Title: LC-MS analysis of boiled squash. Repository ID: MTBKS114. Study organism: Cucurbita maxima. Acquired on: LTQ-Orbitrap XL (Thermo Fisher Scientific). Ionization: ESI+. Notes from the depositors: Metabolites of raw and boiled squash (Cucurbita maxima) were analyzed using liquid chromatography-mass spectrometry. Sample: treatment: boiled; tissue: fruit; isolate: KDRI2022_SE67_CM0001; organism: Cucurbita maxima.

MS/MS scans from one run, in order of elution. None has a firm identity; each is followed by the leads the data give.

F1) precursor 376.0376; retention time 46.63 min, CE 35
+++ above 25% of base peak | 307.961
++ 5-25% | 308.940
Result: Best ion formula, uncertain: C15H17Cl3N3O2+. This scan alone may not settle the call. Some main peaks are unassigned, so the spectrum may be mixed.

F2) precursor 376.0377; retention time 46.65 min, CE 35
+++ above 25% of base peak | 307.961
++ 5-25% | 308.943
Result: Best ion formula, uncertain: C15H17Cl3N3O2+. This scan alone may not settle the call. Some main peaks are unassigned, so the spectrum may be mixed.

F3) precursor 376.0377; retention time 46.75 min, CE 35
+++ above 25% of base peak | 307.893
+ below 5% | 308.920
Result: Best ion formula, uncertain: C15H17Cl3N3O2+. This scan alone may not settle the call. Some main peaks are unassigned, so the spectrum may be mixed.

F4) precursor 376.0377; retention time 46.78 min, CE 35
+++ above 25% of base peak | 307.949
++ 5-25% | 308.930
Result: Best ion formula, uncertain: C15H17Cl3N3O2+. This scan alone may not settle the call. Some main peaks are unassigned, so the spectrum may be mixed.

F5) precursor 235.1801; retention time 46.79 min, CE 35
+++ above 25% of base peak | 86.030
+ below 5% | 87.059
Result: Best ion formula, uncertain: C14H23N2O+. Some main peaks are unassigned, so the spectrum may be mixed.

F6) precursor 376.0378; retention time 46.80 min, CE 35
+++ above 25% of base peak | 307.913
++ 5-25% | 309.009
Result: Best ion formula, uncertain: C15H17Cl3N3O2+. This scan alone may not settle the call. Some main peaks are unassigned, so the spectrum may be mixed.

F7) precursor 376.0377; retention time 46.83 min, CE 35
+++ above 25% of base peak | 307.975 [C10H9Cl3N3O2+ (C5H8 lost)]
++ 5-25% | 308.902
Result: [M+H]+ of C15H16Cl3N3O2, probably Prochloraz, CCCN(CCOc1c(Cl)cc(Cl)cc1Cl)C(=O)n1ccnc1. This scan alone may not settle the call. Confidence 0.83.
Ranked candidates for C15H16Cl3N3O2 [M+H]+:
  Prochloraz, CCCN(CCOc1c(Cl)cc(Cl)cc1Cl)C(=O)n1ccnc1, p=0.83
  something else, p=0.17

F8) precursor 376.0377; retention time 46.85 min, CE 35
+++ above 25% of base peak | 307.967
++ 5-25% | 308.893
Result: [M+H]+ of C15H16Cl3N3O2, probably Prochloraz, CCCN(CCOc1c(Cl)cc(Cl)cc1Cl)C(=O)n1ccnc1. This scan alone may not settle the call. Confidence 0.83.
Ranked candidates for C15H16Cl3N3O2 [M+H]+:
  Prochloraz, CCCN(CCOc1c(Cl)cc(Cl)cc1Cl)C(=O)n1ccnc1, p=0.83
  something else, p=0.17
